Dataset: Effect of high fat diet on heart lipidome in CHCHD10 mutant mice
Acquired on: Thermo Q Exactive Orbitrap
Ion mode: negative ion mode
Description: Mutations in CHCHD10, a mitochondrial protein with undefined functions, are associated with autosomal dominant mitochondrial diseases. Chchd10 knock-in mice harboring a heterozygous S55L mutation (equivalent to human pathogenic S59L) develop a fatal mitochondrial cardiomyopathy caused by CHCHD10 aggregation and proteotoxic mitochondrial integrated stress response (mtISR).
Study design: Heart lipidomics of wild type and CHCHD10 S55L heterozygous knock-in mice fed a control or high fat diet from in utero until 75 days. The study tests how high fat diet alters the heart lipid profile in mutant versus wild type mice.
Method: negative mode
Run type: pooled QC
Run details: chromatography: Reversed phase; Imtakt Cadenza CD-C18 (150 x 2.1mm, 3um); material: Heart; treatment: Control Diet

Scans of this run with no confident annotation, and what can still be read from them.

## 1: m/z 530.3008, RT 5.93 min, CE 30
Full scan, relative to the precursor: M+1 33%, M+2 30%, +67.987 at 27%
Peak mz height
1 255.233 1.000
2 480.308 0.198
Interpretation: Tentatively the lipid LPC 16:0 (C24H50NO7P, [M+Cl]-).
Assigned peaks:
- m/z 255.233 C16H31O2-

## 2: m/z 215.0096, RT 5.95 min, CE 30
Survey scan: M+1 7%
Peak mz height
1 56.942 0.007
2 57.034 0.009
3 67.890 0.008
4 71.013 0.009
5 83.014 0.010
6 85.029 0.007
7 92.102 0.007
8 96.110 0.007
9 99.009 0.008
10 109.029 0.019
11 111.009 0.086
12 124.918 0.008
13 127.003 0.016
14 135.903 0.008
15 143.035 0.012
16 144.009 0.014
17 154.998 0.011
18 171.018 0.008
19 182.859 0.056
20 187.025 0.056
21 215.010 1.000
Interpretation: Tentative composition C10H3N2O4-.

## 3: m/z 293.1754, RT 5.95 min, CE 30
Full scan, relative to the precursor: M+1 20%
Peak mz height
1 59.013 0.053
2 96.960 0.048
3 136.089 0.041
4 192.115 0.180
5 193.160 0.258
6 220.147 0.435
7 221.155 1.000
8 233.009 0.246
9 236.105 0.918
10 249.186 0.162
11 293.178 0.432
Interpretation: [M-H]- of C17H26O4; probably CC(C)(C)C1=CC(O)(CCC(=O)O)C=C(C(C)(C)C)C1=O or a near isomer. Likely class: Prenol lipids.
Assigned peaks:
- m/z 59.013 C2H3O2-
- m/z 192.115 C12H16O2-•
- m/z 193.160 C13H21O-
- m/z 220.147 C14H20O2-•
- m/z 221.155 C14H21O2-
- m/z 236.105 C13H16O4-•
- m/z 249.186 C16H25O2-
- m/z 293.178 C17H25O4- precursor
Structure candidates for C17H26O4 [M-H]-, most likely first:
- CC(C)(C)C1=CC(O)(CCC(=O)O)C=C(C(C)(C)C)C1=O: 44%
- none of these: 56%

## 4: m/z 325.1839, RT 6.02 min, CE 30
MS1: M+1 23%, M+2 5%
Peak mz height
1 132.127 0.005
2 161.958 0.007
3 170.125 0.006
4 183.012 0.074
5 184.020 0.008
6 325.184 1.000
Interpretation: [M-H]- of C18H30O3S; probably Dodecylbenzenesulfonic acid, CCCCCCCCCCCCc1ccc(S(=O)(=O)O)cc1 or a near isomer. Likely class: Benzene and substituted derivatives.
Assigned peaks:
- m/z 183.012 C8H7O3S-
- m/z 184.020 C8H8O3S-•
- m/z 325.184 C18H29O3S- precursor
Structure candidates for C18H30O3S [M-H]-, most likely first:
- Dodecylbenzenesulfonic acid, CCCCCCCCCCCCc1ccc(S(=O)(=O)O)cc1: 44%
- 4-dodecan-3-ylbenzenesulfonic acid, CCCCCCCCCC(CC)c1ccc(S(=O)(=O)O)cc1: 10%
- 2-dodecylbenzenesulfonic acid, CCCCCCCCCCCCc1ccccc1S(=O)(=O)O: 4%
- none of these: 42%

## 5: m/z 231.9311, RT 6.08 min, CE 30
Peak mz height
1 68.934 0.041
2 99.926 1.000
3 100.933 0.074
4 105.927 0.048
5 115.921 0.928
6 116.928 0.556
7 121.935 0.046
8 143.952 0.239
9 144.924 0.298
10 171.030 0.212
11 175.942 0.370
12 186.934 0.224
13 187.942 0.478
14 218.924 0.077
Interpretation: Likely inorganic or metal-containing ion.

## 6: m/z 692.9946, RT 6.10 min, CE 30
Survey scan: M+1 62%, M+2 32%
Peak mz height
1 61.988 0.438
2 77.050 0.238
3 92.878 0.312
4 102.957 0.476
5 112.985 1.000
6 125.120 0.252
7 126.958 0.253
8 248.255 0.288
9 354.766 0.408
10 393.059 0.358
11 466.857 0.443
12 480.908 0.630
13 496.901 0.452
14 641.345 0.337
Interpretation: Likely inorganic or metal-containing ion.

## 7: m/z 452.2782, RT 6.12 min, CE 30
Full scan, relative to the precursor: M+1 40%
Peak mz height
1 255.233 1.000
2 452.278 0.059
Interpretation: Tentatively the lipid LPE 16:0 (C21H44NO7P, [M-H]-).
Assigned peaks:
- m/z 255.233 C16H31O2-
- m/z 452.278 C21H43NO7P- precursor

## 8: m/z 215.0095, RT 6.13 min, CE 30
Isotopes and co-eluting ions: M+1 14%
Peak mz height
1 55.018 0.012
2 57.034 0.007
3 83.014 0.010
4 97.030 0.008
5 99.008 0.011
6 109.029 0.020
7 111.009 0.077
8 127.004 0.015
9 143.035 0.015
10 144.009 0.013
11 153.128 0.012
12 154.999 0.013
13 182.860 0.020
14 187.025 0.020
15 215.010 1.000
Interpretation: Tentative composition C10H3N2O4-.

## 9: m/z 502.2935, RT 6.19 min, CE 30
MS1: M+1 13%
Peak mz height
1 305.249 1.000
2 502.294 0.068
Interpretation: Probably LPE 20:3, C25H46NO7P, as [M-H]-.
Assigned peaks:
- m/z 305.249 C20H33O2-
- m/z 502.294 C25H45NO7P- precursor

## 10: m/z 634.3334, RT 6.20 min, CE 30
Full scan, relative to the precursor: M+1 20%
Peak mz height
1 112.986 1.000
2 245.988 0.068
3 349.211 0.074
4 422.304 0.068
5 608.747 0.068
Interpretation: Tentative composition C28H54NNaO11P-. This ion alone may not settle the call.
Assigned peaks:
- m/z 112.986 C2H2NaO4-

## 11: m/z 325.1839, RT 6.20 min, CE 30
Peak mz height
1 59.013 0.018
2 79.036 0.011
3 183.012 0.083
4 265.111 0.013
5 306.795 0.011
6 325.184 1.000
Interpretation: Tentative composition C18H29O3S-. Likely class: Benzene and substituted derivatives.
Assigned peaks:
- m/z 59.013 C2H3O2-
- m/z 183.012 C8H7O3S-
- m/z 325.184 C18H29O3S- precursor
Structure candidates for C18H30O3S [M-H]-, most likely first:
- Dodecylbenzenesulfonic acid, CCCCCCCCCCCCc1ccc(S(=O)(=O)O)cc1: 30%
- 4-dodecan-3-ylbenzenesulfonic acid, CCCCCCCCCC(CC)c1ccc(S(=O)(=O)O)cc1: 4%
- 2-dodecylbenzenesulfonic acid, CCCCCCCCCCCCc1ccccc1S(=O)(=O)O: 4%
- none of these: 62%

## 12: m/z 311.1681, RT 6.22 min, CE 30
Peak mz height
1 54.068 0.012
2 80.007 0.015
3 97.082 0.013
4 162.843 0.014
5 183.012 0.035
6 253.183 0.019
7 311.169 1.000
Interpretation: Tentative composition C17H27O3S-.

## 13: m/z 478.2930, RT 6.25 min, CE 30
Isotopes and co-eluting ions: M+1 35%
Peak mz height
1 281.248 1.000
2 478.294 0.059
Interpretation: Probably LPE 18:1, C23H46NO7P, as [M-H]-.
Assigned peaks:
- m/z 281.248 C18H33O2-
- m/z 478.294 C23H45NO7P- precursor

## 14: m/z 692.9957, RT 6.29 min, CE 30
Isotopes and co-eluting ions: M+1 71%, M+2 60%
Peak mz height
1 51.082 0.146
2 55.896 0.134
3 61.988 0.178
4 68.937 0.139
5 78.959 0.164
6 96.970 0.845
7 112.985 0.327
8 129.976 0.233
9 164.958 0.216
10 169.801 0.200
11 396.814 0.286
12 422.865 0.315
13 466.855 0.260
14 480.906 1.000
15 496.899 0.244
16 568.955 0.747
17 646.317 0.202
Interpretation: Likely inorganic or metal-containing ion.

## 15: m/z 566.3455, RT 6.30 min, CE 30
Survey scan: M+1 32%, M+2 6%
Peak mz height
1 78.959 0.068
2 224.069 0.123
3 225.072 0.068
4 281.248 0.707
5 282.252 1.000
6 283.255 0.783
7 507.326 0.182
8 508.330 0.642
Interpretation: Ion formula C27H53NO9P-; adduct and structure open. Much of the strong signal is not assigned to this ion.

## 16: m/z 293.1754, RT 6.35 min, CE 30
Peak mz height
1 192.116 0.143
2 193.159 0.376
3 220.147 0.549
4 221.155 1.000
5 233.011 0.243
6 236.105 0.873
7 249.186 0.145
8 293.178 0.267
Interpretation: [M-H]- of C17H26O4; probably CC(C)(C)C1=CC(O)(CCC(=O)O)C=C(C(C)(C)C)C1=O or a near isomer. Likely class: Prenol lipids.
Assigned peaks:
- m/z 192.116 C12H16O2-•
- m/z 193.159 C13H21O-
- m/z 220.147 C14H20O2-•
- m/z 221.155 C14H21O2-
- m/z 236.105 C13H16O4-•
- m/z 249.186 C16H25O2-
- m/z 293.178 C17H25O4- precursor
Structure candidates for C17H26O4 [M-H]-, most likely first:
- CC(C)(C)C1=CC(O)(CCC(=O)O)C=C(C(C)(C)C)C1=O: 44%
- none of these: 56%

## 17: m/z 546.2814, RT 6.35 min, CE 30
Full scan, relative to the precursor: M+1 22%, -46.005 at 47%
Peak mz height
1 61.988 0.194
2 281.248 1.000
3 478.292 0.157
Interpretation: Tentative composition C24H46NNaO9P-. This ion alone may not settle the call.
Assigned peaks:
- m/z 281.248 C18H33O2-

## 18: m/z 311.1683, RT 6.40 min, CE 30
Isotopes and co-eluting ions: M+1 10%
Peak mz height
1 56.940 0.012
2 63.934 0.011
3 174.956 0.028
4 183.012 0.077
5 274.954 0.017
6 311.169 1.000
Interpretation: [M-H]- of C17H28O3S; probably C11-LAS, CCCCCCC(CCCC)c1ccc(S(=O)(=O)O)cc1 or a near isomer.
Assigned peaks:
- m/z 183.012 C8H7O3S-
- m/z 311.169 C17H27O3S- precursor
Structure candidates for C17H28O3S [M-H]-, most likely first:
- C11-LAS, CCCCCCC(CCCC)c1ccc(S(=O)(=O)O)cc1: 35%
- 4-undecan-3-ylbenzenesulfonic acid, CCCCCCCCC(CC)c1ccc(S(=O)(=O)O)cc1: 11%
- 4-undecylbenzenesulfonic acid, CCCCCCCCCCCc1ccc(S(=O)(=O)O)cc1: 4%
- none of these: 50%

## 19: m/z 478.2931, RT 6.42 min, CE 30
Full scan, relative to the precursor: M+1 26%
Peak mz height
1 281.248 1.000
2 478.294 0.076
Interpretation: Tentatively the lipid LPE 18:1 (C23H46NO7P, [M-H]-).
Assigned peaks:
- m/z 281.248 C18H33O2-
- m/z 478.294 C23H45NO7P- precursor

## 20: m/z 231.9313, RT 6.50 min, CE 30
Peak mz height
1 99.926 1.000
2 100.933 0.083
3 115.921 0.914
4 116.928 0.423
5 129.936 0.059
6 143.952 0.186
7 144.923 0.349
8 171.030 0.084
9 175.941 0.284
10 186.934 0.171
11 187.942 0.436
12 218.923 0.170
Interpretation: Likely inorganic or metal-containing ion.

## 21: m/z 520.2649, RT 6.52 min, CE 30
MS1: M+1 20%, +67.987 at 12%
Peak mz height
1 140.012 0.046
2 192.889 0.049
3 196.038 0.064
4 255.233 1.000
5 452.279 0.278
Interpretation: Tentatively the lipid LPE 16:0 (C21H44NO7P, [M-H+HCOONa]-). This ion alone may not settle the call.
Assigned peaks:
- m/z 255.233 C16H31O2-
- m/z 452.279 C21H43NO7P-

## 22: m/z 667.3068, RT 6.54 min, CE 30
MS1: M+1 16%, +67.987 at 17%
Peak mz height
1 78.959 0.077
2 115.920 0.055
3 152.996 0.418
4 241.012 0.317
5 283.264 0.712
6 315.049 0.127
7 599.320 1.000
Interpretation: Probably LPI 18:0, C27H53O12P, as [M-H+HCOONa]-. This ion alone may not settle the call.
Assigned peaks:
- m/z 78.959 O3P-
- m/z 283.264 C18H35O2-
- m/z 599.320 C27H52O12P-
